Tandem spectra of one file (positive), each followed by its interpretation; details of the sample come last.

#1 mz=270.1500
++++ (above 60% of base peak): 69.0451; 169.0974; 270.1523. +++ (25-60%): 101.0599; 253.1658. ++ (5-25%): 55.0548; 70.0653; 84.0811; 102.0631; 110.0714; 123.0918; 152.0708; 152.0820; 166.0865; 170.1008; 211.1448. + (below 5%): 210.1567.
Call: By mass alone: 152.0708 C8H10NO2+, 123.0918 C7H11N2+, 110.0714 C5H8N3+, 84.0811 C5H10N+, 70.0653 C4H8N+, 69.0451 C3H5N2+, 55.0548 C4H7+. Possible markers: 110.0714 (histidine immonium). Observed at 0.5 min.

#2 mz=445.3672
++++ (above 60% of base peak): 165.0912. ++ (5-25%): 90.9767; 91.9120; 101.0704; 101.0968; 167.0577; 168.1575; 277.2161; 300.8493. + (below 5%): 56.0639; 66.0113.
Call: Best ion formula, uncertain: C29H49O3+. Observed at 7.8 min.
Annotated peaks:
  277.2161 = C18H29O2+
  165.0912 = C10H13O2+
  101.0968 = C6H13O+

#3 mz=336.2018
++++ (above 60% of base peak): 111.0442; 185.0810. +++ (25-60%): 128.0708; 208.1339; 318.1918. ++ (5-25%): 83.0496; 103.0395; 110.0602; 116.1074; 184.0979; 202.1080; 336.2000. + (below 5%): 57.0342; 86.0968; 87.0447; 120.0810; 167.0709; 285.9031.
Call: Mass differences fit H2O to 318.1918. Candidate ion formulas, none certain: C15H30NO7+ (score 0.94, explains 82%). If right, neutral C15H29NO7, [M+H]+. Assuming C15H30NO7+: fragment formulas: 318.1918 C15H28NO6+, 208.1339 C12H18NO2+, 202.1080 C9H16NO4+, 184.0979 C9H14NO3+, 128.0708 C6H10NO2+, 120.0810 C8H10N+, 116.1074 C6H14NO+, 111.0442 C6H7O2+, 110.0602 C6H8NO+, 103.0395 C4H7O3+, 86.0968 C5H12N+, 83.0496 C5H7O+. Observed at 2.3 min.

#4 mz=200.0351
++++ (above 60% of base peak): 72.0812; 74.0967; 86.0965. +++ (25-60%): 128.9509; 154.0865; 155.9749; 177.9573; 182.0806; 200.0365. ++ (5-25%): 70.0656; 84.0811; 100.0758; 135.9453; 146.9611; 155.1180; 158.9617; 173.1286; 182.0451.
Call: No confident match or formula. Observed at 0.5 min.

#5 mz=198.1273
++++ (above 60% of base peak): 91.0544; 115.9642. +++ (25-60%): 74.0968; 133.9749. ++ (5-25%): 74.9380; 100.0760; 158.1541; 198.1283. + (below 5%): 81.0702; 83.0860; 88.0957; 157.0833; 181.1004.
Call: Ion formula C14H16N+; adduct and structure open. Observed at 9.1 min.

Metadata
Organism: Rattus norvegicus
Mass spectrometer: Q Exactive
Preparation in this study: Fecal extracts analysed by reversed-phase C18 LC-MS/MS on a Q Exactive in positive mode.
This injection: setting: normal light-dark cycle; treatment: prebiotic diet; material: feces
Data set: ONR Primary - Rat - fecal
